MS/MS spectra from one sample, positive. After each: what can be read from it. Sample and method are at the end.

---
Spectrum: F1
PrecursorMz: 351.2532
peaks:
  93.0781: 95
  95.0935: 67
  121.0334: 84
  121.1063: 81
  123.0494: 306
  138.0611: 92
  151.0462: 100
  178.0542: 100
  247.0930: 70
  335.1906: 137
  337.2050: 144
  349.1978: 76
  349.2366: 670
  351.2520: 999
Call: Tentative composition C19H36NaO4+. Another ion of the same compound would help confirm this. RT = 6.9 min

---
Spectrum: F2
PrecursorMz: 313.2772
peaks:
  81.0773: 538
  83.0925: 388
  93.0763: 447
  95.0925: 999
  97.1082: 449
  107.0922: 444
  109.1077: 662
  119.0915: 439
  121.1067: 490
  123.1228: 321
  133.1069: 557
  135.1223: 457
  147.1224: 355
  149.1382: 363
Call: Tentative composition C19H37O3+. This scan alone may not settle the call. Much of the strong signal is not assigned to this ion. RT = 7.7 min

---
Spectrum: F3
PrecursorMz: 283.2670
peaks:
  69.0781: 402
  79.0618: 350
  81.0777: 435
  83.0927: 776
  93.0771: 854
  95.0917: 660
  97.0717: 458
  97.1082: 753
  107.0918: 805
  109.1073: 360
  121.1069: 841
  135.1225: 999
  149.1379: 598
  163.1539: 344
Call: Tentative composition C18H35O2+. This scan alone may not settle the call. Much of the strong signal is not assigned to this ion. RT = 7.2 min

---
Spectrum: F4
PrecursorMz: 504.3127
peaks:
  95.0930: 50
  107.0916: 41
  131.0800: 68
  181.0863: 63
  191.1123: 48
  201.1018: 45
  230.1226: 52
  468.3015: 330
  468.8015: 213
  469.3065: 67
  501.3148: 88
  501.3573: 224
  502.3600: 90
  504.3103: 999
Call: Tentative composition C25H47NO7P+. Possibly formed in the source. RT = 6.6 min

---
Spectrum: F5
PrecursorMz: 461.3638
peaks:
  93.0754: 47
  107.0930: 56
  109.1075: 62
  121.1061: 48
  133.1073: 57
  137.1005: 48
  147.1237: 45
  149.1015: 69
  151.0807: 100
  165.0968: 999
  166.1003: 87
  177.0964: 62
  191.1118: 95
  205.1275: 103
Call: The ion is C29H49O4+. This scan alone may not settle the call. Much of the strong signal is not assigned to this ion. RT = 7.4 min

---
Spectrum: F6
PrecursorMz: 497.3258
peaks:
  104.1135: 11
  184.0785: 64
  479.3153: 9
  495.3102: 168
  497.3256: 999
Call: Tentative composition C29H46NaO5+. This scan alone may not settle the call. RT = 6.9 min

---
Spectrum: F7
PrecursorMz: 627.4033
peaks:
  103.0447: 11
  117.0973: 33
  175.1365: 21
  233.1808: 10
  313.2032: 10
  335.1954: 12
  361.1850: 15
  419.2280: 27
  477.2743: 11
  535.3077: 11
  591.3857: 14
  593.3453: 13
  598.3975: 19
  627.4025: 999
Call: Neutral losses: 2 H2O to 591.3857. Formula: undetermined. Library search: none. RT = 7.7 min

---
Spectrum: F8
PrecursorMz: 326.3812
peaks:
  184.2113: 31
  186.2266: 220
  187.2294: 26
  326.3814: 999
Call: Tentative composition C22H48N+. This scan alone may not settle the call. RT = 7.4 min

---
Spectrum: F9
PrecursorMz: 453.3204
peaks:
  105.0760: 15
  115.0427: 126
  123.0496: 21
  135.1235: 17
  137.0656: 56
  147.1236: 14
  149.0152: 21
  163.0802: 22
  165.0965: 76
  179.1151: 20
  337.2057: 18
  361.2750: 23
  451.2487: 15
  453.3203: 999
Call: Tentative composition C24H46NaO6+. This scan alone may not settle the call. RT = 6.9 min

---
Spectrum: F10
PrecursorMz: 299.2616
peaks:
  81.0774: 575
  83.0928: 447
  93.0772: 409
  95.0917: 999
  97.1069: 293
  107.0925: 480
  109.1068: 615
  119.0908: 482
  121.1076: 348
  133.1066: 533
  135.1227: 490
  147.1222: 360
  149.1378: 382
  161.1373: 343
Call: The ion is C18H35O3+. Another ion of the same compound would help confirm this. Much of the strong signal is not assigned to this ion. RT = 6.8 min

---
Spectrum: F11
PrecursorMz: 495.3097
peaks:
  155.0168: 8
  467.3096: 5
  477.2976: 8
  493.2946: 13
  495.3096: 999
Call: Tentative composition C29H44NaO5+. RT = 7.2 min

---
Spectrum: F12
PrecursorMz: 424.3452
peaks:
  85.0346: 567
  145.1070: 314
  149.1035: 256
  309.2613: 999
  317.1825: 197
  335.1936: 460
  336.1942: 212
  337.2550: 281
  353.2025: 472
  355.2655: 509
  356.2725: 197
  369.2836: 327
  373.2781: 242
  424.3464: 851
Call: Tentative composition C25H46NO4+. This scan alone may not settle the call. Much of the strong signal is not assigned to this ion. RT = 6.7 min

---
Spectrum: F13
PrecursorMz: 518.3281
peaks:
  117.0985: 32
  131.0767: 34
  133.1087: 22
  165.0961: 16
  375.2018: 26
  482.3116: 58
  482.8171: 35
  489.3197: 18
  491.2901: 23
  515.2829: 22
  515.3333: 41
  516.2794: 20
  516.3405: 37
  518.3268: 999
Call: Tentative composition C26H49NO7P+. This scan alone may not settle the call. RT = 7.1 min

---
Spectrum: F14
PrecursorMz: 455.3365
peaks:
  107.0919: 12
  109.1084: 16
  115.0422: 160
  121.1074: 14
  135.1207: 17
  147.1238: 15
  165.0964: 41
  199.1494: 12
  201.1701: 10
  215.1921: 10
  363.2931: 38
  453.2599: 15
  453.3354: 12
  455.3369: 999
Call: The ion is C24H48NaO6+. This scan alone may not settle the call. RT = 7.3 min

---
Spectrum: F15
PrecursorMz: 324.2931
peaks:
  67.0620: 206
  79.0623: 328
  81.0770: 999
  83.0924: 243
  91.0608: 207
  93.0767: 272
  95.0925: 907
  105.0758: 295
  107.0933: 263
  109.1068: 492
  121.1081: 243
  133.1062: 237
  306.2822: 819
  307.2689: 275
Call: Tentative composition C20H38NO2+. This scan alone may not settle the call. Much of the strong signal is not assigned to this ion. RT = 7.3 min

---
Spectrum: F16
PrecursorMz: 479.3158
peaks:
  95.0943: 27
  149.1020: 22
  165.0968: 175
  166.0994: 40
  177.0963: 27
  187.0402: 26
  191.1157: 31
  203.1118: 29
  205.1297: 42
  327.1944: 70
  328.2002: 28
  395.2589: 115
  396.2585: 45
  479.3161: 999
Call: Tentative composition C29H44NaO4+. This scan alone may not settle the call. RT = 7.6 min

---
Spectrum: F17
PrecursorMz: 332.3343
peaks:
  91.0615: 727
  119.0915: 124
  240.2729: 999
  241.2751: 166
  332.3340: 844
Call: The ion is C23H42N+. This scan alone may not settle the call. Much of the strong signal is not assigned to this ion. RT = 7.1 min

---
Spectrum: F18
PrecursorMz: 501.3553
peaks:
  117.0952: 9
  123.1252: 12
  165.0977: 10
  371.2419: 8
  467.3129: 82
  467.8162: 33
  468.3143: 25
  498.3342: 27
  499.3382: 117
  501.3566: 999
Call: Tentative formulas, best first: C26H49N2O7+ 0.15. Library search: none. RT = 7.4 min

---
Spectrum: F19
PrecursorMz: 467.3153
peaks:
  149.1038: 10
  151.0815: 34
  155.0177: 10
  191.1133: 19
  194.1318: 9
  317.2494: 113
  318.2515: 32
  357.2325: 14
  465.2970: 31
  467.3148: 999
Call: Tentative composition C28H44NaO4+. This scan alone may not settle the call. RT = 7.2 min

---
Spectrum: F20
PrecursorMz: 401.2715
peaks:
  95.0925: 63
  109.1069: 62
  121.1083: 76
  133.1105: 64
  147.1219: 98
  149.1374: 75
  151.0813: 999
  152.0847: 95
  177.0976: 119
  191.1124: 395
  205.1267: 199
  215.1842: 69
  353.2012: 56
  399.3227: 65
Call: Tentative composition C23H38NaO4+. Another ion of the same compound would help confirm this. Much of the strong signal is not assigned to this ion. RT = 7.2 min

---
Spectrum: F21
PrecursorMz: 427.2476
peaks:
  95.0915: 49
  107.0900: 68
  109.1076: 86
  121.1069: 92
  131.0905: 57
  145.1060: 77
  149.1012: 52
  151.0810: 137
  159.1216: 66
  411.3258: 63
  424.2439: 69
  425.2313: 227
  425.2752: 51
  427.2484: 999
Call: Tentative composition C24H36NaO5+. This scan alone may not settle the call. RT = 6.6 min

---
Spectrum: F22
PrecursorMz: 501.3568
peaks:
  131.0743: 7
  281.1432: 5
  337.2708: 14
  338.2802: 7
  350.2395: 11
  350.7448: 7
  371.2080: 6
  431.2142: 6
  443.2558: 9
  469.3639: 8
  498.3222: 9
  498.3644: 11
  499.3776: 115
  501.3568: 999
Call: Tentative composition C29H50NaO5+. Another ion of the same compound would help confirm this. RT = 6.8 min

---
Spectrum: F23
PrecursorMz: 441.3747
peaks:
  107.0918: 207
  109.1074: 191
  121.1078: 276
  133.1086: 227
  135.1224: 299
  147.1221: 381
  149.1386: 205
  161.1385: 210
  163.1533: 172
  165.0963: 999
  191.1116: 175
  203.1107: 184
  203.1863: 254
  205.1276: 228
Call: Tentative composition C30H49O2+. Much of the strong signal is not assigned to this ion. RT = 7.6 min

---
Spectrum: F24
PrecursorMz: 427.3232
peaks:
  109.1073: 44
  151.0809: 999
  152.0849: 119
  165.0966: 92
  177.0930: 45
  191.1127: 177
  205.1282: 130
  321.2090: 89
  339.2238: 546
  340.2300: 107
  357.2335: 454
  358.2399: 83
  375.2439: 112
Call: Ion C28H43O3+, likely [M+H]+ of C28H42O3; structure open. Much of the strong signal is not assigned to this ion. RT = 7.3 min

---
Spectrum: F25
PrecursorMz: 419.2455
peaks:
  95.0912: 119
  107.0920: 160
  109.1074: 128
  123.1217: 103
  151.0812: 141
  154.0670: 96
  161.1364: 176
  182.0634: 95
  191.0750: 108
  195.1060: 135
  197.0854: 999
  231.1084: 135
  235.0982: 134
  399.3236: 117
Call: Tentative composition C24H35O6+. This scan alone may not settle the call. Much of the strong signal is not assigned to this ion. RT = 7.0 min

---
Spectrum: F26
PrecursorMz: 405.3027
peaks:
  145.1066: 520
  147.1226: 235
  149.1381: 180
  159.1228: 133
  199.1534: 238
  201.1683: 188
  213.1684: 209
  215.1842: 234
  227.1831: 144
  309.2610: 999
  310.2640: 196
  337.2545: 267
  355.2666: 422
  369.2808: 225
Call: The ion is C25H41O4+. This scan alone may not settle the call. Much of the strong signal is not assigned to this ion. RT = 6.7 min

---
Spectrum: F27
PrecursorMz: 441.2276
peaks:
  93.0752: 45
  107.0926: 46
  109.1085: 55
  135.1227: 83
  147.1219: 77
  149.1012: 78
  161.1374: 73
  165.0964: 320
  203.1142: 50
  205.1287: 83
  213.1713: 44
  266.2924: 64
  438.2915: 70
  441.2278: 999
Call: The ion is C24H34NaO6+. This scan alone may not settle the call. RT = 6.9 min

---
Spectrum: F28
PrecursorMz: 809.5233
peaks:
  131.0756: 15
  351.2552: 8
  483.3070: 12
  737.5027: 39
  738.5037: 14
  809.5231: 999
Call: Tentative composition C39H78NaO15+. Another ion of the same compound would help confirm this. Confidence 0.68. RT = 6.6 min

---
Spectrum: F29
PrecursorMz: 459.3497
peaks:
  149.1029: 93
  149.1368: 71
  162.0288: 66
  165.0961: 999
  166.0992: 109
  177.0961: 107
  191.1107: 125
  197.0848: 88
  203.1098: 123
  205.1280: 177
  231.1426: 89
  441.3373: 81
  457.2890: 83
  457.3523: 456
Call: The ion is C29H47O4+. This scan alone may not settle the call. Much of the strong signal is not assigned to this ion. RT = 8.1 min

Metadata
Organism: Mus musculus
Mass spectrometer: impact
Infection phase: pre
Time: day 0 post-infection
Method: LC-MS C18 positive ESI, maXis Impact
Material: feces
Latitude and longitude as deposited: 32.84 N, 117.26 W
Extract: 50% methanol
Health: Chagas disease (infected)
Treatment: Trypanosoma cruzi infection (CL+Luc)
Keywords: Chagas, fecal, Trypanosoma cruzi
